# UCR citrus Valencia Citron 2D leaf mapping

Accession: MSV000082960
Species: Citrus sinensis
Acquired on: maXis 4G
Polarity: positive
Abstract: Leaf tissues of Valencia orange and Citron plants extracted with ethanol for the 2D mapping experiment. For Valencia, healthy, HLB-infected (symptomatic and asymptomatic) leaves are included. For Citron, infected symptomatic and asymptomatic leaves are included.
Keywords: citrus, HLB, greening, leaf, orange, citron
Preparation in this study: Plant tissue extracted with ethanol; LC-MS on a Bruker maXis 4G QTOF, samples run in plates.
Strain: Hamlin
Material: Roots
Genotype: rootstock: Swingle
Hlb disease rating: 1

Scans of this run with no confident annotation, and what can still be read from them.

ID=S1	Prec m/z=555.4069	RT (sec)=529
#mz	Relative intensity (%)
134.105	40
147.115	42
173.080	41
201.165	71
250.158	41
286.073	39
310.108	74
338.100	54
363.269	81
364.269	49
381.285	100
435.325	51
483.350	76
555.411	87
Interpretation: Best ion formula, uncertain: C35H55O5+. A better scan would help confirm this.

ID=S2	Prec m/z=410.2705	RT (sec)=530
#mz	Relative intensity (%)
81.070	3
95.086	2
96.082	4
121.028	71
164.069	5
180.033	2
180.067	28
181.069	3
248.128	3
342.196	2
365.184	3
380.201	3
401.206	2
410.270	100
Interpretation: Best ion formula, uncertain: C26H36NO3+. (p = 0.81).
Annotated peaks: 96.082 C6H10N+; 121.028 C7H5O2+; 164.069 C9H10NO2+; 180.067 C9H10NO3+; 248.128 C14H18NO3+ (loss of C12H18); 410.270 C26H36NO3+ (precursor)

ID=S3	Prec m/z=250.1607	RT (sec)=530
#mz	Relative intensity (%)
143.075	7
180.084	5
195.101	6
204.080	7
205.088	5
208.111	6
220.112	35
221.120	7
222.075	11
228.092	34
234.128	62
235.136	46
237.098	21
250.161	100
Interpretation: Likely formula C18H19N ([M+H]+, ion C18H20N+). (p = 0.85).
Annotated peaks: 208.111 C15H14N+ (loss of C3H6); 220.112 C16H14N+ (loss of C2H6); 234.128 C17H16N+ (loss of CH4); 250.161 C18H20N+ (precursor)

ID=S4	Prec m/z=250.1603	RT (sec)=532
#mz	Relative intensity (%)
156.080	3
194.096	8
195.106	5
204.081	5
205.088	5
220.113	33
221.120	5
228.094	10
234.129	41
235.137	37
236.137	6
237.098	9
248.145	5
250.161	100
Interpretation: Likely formula C18H19N ([M+H]+, ion C18H20N+). (p = 0.86).
Annotated peaks: 156.080 C11H10N+ (loss of C7H10); 194.096 C14H12N+ (loss of C4H8); 220.113 C16H14N+ (loss of C2H6); 234.129 C17H16N+ (loss of CH4); 250.161 C18H20N+ (precursor)

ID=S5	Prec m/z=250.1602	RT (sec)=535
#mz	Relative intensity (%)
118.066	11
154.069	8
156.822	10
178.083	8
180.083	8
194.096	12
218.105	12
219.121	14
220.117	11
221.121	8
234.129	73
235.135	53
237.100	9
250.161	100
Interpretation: Likely formula C18H19N ([M+H]+, ion C18H20N+). (p = 0.81).
Annotated peaks: 118.066 C8H8N+ (loss of C10H12); 194.096 C14H12N+ (loss of C4H8); 234.129 C17H16N+ (loss of CH4); 250.161 C18H20N+ (precursor)

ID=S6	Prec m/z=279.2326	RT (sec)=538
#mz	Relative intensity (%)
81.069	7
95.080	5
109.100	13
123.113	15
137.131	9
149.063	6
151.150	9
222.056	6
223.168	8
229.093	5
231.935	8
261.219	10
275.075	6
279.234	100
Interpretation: Ion formula C18H31O2+; adduct and structure open.

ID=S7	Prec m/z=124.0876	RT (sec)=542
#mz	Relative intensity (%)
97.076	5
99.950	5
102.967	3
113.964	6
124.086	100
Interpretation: Best ion formula, uncertain: C6H10N3+. A better scan would help confirm this.

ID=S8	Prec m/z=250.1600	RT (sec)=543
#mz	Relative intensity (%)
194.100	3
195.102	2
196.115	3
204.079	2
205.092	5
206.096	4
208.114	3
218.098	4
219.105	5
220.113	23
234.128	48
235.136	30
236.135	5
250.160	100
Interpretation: Likely formula C18H19N ([M+H]+, ion C18H20N+). (p = 0.79).
Annotated peaks: 206.096 C15H12N+ (loss of C3H8); 220.113 C16H14N+ (loss of C2H6); 234.128 C17H16N+ (loss of CH4); 250.160 C18H20N+ (precursor)

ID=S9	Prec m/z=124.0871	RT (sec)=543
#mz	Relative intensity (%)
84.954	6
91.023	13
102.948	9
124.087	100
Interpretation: Best ion formula, uncertain: C6H10N3+.

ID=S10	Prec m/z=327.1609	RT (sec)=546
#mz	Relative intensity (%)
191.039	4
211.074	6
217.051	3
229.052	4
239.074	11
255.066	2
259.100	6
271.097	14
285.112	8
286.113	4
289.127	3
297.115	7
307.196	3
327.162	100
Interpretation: Precursor loses C3H6 to 285.112, C4H8 to 271.097, C5H8 to 259.100. Tentative formulas, best first: C21H19N4+ 0.11. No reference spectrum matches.

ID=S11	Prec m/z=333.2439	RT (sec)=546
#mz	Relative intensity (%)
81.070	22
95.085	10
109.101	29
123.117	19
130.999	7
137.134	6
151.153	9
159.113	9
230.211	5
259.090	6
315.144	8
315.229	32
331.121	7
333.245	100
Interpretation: Best ion formula, uncertain: C21H33O3+.

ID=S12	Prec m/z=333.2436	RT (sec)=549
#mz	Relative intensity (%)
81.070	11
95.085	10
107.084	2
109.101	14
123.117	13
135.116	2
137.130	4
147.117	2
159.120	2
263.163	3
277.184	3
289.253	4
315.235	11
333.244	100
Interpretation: Likely formula C21H32O3 ([M+H]+, ion C21H33O3+). (p = 0.71).
Annotated peaks: 81.070 C6H9+; 95.085 C7H11+; 107.084 C8H11+; 109.101 C8H13+; 123.117 C9H15+; 135.116 C10H15+ (loss of C11H18O3); 147.117 C11H15+ (loss of C10H18O3); 263.163 C16H23O3+ (loss of C5H10); 289.253 C20H33O+ (loss of CO2); 333.244 C21H33O3+ (precursor)

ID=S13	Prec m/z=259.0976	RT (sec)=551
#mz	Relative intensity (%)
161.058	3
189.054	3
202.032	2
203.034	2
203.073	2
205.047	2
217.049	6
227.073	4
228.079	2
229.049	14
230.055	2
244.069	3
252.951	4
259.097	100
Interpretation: Likely formula C15H14O4 ([M+H]+, ion C15H15O4+). (p = 0.87).
Annotated peaks: 161.058 C10H9O2+ (loss of C5H6O2); 189.054 C11H9O3+ (loss of C4H6O); 203.034 C11H7O4+ (loss of C4H8); 217.049 C12H9O4+ (loss of C3H6); 229.049 C13H9O4+ (loss of C2H6); 259.097 C15H15O4+ (precursor)
Structure candidates for C15H14O4 [M+H]+, most likely first: Xanthoxyletin, COc1c2c(cc3oc(=O)ccc13)OC(C)(C)C=C2: 24%; 5-Methoxyseselin, COc1cc2c(c3oc(=O)ccc13)C=CC(C)(C)O2: 7%; other: 69%

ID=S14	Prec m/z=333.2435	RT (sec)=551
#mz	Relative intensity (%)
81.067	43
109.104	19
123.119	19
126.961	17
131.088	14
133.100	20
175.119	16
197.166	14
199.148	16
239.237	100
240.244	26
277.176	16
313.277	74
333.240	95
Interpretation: Best ion formula, uncertain: C21H33O3+. Some main peaks are unassigned, so the spectrum may be mixed.

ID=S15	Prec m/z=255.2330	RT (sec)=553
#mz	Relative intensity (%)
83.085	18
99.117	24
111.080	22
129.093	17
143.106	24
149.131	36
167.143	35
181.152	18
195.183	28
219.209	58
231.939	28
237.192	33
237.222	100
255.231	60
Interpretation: Best ion formula, uncertain: C16H31O2+.

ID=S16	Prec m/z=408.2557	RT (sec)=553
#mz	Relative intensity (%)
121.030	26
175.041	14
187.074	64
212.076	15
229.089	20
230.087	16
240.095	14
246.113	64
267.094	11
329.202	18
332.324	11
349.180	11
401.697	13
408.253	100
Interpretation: Best ion formula, uncertain: C26H34NO3+. A better scan would help confirm this.

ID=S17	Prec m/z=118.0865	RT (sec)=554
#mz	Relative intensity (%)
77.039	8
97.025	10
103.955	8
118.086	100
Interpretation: Ion formula C5H12NO2+; adduct and structure open.

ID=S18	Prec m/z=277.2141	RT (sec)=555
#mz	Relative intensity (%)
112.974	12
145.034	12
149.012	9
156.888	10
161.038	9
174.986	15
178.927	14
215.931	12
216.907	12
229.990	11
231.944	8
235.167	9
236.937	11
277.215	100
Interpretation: Ion formula C16H30NaO2+; adduct and structure open. This ion alone may not settle the call.

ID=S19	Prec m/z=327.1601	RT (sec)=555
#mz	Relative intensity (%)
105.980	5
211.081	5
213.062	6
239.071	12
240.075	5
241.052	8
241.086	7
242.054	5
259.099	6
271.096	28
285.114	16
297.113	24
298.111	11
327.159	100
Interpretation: Best ion formula, uncertain: C20H23O4+. (p = 0.87).
Annotated peaks: 239.071 C15H11O3+ (loss of C5H12O); 241.086 C15H13O3+ (loss of C5H10O); 271.096 C16H15O4+ (loss of C4H8); 285.114 C17H17O4+ (loss of C3H6); 297.113 C18H17O4+ (loss of C2H6); 327.159 C20H23O4+ (precursor)
Structure candidates for C20H22O4 [M+H]+, most likely first: Dentatin, C=CC(C)(C)c1c2c(c(OC)c3ccc(=O)oc13)C=CC(C)(C)O2: 32%; other: 68%

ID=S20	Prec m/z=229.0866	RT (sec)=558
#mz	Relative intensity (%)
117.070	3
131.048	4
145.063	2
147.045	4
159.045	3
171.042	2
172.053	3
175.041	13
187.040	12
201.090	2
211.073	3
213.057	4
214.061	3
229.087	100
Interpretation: Likely formula C14H12O3 ([M+H]+, ion C14H13O3+). (p = 0.93).
Annotated peaks: 117.070 C9H9+ (loss of C5H4O3); 131.048 C9H7O+ (loss of C5H6O2); 147.045 C9H7O2+ (loss of C5H6O); 159.045 C10H7O2+ (loss of C4H6O); 187.040 C11H7O3+ (loss of C3H6); 201.090 C13H13O2+ (loss of CO); 229.087 C14H13O3+ (precursor)
Structure candidates for C14H12O3 [M+H]+, most likely first: Seselin, CC1(C)C=Cc2c(ccc3ccc(=O)oc23)O1: 18%; Xanthyletin, CC1(C)C=Cc2cc3ccc(=O)oc3cc2O1: 11%; other: 71%

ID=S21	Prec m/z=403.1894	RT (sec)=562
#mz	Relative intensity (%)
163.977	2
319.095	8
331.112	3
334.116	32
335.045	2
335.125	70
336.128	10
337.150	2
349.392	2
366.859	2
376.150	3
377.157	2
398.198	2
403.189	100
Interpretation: Best ion formula, uncertain: C24H28NaO4+. A better scan would help confirm this. (p = 0.79).
Annotated peaks: 319.095 C18H16NaO4+ (loss of C6H12); 335.125 C19H20NaO4+ (loss of C5H8); 403.189 C24H28NaO4+ (precursor)

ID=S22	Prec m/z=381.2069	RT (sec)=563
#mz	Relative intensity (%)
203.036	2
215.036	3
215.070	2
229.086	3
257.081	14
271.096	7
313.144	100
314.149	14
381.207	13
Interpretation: Likely formula C24H28O4 ([M+H]+, ion C24H29O4+). Class: Coumarins and derivatives. (p = 0.87).
Annotated peaks: 257.081 C15H13O4+ (loss of C9H16); 271.096 C16H15O4+ (loss of C8H14); 313.144 C19H21O4+ (loss of C5H8); 381.207 C24H29O4+ (precursor)
Structure candidates for C24H28O4 [M+H]+, most likely first: Ponfolin, C=CC(C)(C)Oc1c2c(c(C(C)(C)C=C)c3oc(=O)ccc13)OC(C)(C)C=C2: 48%; Clausarin, C=CC(C)(C)c1cc2c(O)c3c(c(C(C)(C)C=C)c2oc1=O)OC(C)(C)C=C3: 6%; other: 46%

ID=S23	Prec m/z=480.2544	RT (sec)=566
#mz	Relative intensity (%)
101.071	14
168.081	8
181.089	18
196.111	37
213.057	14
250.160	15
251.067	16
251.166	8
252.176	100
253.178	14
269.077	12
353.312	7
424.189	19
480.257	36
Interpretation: Best ion formula, uncertain: C32H34NO3+. (p = 0.65).
Annotated peaks: 168.081 C12H10N+; 196.111 C14H14N+; 250.160 C18H20N+; 251.166 C15H23O3+; 252.176 C18H22N+; 424.189 C28H26NO3+ (loss of C4H8); 480.257 C32H34NO3+ (precursor)

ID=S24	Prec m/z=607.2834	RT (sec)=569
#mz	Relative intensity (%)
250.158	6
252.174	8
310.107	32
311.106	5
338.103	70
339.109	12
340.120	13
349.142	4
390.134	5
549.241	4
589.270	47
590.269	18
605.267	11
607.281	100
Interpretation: Best ion formula, uncertain: C37H39N2O6+. (p = 0.74).
Annotated peaks: 250.158 C18H20N+; 252.174 C18H22N+; 310.107 C18H16NO4+; 311.106 C22H15O2+; 338.103 C19H16NO5+; 390.134 C23H20NO5+; 549.241 C34H33N2O5+ (loss of C3H6O); 589.270 C37H37N2O5+ (loss of H2O); 607.281 C37H39N2O6+ (precursor)

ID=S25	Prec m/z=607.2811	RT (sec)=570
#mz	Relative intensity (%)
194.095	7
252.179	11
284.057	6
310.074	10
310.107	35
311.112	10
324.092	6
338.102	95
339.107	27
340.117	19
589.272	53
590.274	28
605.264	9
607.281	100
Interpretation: Best ion formula, uncertain: C37H39N2O6+. (p = 0.74).
Annotated peaks: 194.095 C14H12N+; 252.179 C11H26NO5+; 284.057 C15H10NO5+; 310.107 C18H16NO4+; 338.102 C19H16NO5+; 340.117 C19H18NO5+; 589.272 C37H37N2O5+ (loss of H2O); 607.281 C37H39N2O6+ (precursor)

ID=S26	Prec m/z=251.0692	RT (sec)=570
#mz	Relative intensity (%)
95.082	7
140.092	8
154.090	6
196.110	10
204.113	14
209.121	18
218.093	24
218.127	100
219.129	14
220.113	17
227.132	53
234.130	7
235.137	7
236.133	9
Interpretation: Best ion formula, uncertain: C14H12NaO3+. This ion alone may not settle the call. Some main peaks are unassigned, so the spectrum may be mixed.

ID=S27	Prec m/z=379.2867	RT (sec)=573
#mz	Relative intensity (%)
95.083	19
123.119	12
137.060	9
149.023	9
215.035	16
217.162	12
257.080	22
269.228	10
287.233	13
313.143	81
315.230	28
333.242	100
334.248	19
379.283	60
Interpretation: Best ion formula, uncertain: C23H39O4+. A better scan would help confirm this.

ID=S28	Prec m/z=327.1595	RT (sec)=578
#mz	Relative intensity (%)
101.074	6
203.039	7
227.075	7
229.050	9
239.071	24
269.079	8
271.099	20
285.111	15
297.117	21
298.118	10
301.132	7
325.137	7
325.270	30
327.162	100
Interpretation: Likely formula C20H22O4 ([M+H]+, ion C20H23O4+).

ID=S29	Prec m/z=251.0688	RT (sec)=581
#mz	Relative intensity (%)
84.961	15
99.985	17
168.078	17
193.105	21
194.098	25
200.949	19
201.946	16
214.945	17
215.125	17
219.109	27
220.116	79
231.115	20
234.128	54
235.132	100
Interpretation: Best ion formula, uncertain: C14H12NaO3+. This ion alone may not settle the call. Some main peaks are unassigned, so the spectrum may be mixed.
